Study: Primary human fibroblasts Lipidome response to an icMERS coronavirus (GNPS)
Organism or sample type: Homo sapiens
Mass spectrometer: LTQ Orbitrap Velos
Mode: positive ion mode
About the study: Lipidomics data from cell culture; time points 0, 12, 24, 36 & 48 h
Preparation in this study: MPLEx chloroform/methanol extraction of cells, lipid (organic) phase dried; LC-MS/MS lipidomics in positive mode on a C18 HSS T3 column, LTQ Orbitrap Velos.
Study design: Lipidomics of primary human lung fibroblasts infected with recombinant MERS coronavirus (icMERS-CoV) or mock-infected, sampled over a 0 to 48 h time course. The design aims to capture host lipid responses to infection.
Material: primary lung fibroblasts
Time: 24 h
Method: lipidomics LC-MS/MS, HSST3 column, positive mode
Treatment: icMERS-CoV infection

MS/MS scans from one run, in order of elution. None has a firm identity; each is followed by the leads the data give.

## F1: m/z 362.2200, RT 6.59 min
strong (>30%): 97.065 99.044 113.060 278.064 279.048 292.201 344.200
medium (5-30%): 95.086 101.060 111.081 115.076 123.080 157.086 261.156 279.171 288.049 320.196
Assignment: Tentative composition C17H32NO7+. This scan alone may not settle the call.

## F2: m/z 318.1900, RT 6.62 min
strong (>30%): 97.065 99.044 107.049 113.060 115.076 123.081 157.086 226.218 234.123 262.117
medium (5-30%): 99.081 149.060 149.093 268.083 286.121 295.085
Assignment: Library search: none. Tentative formulas, best first: C15H28NO6+ (70% of fragment height).

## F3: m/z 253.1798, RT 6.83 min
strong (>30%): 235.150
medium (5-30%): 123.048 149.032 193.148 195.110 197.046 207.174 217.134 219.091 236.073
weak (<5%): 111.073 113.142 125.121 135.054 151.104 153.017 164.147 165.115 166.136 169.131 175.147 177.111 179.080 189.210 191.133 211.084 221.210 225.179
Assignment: Composition C15H25O3+; not identified further. This scan alone may not settle the call. Some main peaks are unassigned, so the spectrum may be mixed.

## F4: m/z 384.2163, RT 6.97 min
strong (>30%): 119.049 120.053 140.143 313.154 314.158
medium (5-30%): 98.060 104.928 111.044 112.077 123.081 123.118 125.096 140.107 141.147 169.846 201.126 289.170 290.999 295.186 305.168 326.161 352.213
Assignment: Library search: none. No formula scored well. Low-mass fragments fit 140.143 C9H18N+, 123.118 C9H15+, 123.081 C8H11O+, 112.077 C6H10NO+.

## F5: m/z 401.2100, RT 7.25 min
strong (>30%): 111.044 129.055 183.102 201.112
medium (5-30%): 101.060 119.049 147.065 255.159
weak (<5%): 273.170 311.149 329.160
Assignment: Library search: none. Tentative formulas, best first: C20H34O6P+ (95% of fragment height); C19H33N2O5S+ (91% of fragment height).

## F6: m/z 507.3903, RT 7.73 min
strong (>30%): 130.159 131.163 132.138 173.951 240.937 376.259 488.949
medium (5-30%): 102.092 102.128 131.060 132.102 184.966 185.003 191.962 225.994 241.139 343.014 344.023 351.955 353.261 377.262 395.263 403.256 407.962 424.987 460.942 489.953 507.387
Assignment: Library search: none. No formula scored well. Low-mass fragments fit 132.138 C7H18NO+, 131.060 C8H7N2+, 130.159 C8H20N+, 102.128 C6H16N+.

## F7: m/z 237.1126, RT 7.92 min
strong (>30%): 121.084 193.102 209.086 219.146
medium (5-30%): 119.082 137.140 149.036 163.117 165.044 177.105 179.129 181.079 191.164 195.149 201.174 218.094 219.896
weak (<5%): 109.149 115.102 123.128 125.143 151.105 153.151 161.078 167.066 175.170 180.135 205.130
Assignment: Composition C13H17O4+; not identified further. This scan alone may not settle the call. Some main peaks are unassigned, so the spectrum may be mixed.

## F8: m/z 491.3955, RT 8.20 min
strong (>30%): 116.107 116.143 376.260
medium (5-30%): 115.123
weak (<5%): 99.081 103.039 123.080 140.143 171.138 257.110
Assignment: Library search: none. Tentative formulas, best first: C28H51N4O3+ (97% of fragment height). Low-mass fragments fit 116.143 C7H18N+, 115.123 C6H15N2+.

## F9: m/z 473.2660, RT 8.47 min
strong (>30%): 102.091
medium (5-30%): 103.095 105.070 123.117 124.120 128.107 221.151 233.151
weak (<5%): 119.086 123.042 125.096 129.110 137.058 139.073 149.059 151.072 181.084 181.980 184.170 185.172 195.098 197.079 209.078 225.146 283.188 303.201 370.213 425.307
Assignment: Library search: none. No formula scored well. Low-mass fragments fit 123.117 C9H15+, 105.070 C8H9+.

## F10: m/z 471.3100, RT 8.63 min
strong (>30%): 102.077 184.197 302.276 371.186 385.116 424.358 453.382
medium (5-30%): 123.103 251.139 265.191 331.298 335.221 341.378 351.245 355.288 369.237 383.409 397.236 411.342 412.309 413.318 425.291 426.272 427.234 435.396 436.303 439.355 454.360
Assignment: Tentative composition C24H43N2O7+. This scan alone may not settle the call. Some main peaks are unassigned, so the spectrum may be mixed.

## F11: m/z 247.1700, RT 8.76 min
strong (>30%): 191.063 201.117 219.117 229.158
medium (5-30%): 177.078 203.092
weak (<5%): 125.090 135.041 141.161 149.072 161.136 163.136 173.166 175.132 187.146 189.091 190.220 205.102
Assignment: Composition C16H23O2+; not identified further. This scan alone may not settle the call. Some main peaks are unassigned, so the spectrum may be mixed.

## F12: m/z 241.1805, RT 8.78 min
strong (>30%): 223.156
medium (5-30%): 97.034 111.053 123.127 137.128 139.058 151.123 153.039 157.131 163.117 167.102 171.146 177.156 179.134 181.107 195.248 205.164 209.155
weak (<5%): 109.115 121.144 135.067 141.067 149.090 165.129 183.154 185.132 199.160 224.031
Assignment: Composition C14H25O3+; not identified further. This scan alone may not settle the call. Some main peaks are unassigned, so the spectrum may be mixed.

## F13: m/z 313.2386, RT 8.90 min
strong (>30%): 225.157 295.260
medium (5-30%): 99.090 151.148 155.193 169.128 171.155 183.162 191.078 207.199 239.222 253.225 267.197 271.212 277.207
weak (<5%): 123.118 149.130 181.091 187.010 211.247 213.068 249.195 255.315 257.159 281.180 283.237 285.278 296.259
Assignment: Tentative composition C18H33O4+. This scan alone may not settle the call. Some main peaks are unassigned, so the spectrum may be mixed.

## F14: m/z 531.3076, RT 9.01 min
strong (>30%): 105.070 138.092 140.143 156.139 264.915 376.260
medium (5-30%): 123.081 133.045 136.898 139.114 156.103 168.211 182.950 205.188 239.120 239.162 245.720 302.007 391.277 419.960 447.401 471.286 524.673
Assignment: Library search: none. No formula scored well. Precursor loses C2H4O2 to 471.286. Low-mass fragments fit 156.139 C9H18NO+, 156.103 C8H14NO2+, 140.143 C9H18N+, 105.070 C8H9+.

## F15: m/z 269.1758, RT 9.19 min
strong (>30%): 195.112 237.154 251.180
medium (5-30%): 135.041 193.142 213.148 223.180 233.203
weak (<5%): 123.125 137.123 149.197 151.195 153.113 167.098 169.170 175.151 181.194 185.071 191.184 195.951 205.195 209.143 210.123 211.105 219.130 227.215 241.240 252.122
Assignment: Composition C15H25O4+; not identified further. This scan alone may not settle the call. Some main peaks are unassigned, so the spectrum may be mixed.

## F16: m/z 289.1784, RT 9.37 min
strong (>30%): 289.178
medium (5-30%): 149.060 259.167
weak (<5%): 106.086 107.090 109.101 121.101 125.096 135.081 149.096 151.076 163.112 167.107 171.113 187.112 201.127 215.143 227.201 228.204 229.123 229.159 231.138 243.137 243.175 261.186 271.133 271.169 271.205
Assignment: Tentative composition C18H25O3+. The call may need more than this one scan.

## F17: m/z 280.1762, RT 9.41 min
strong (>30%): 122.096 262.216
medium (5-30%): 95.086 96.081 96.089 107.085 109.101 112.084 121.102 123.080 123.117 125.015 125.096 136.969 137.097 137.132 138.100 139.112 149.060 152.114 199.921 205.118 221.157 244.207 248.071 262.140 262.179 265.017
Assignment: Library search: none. No formula scored well.

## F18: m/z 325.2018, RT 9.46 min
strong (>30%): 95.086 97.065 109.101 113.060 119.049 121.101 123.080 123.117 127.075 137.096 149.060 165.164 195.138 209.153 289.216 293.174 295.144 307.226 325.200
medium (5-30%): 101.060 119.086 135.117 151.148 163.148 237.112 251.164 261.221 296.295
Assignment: Tentative composition C18H29O5+. The call may need more than this one scan. Confidence 0.59.
Assigned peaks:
  325.200 C18H29O5+ (precursor)
  293.174 C17H25O4+ (CH4O lost)
  251.164 C15H23O3+ (C3H6O2 lost)
  237.112 C13H17O4+ (C5H12O lost)
  209.153 C13H21O2+
  195.138 C12H19O2+
  165.164 C12H21+
  163.148 C12H19+
  151.148 C11H19+
  149.060 C9H9O2+
  137.096 C9H13O+
  135.117 C10H15+
  127.075 C7H11O2+
  123.117 C9H15+
  123.080 C8H11O+
  121.101 C9H13+
  119.086 C9H11+
  119.049 C8H7O+
  113.060 C6H9O2+
  109.101 C8H13+
  101.060 C5H9O2+
  97.065 C6H9O+
  95.086 C7H11+

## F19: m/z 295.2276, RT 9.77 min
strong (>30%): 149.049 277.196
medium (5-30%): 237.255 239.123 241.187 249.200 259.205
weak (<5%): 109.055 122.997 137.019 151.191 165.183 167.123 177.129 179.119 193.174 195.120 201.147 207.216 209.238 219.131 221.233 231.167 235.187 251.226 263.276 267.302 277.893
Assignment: Composition C18H31O3+; not identified further. This scan alone may not settle the call. Some main peaks are unassigned, so the spectrum may be mixed.
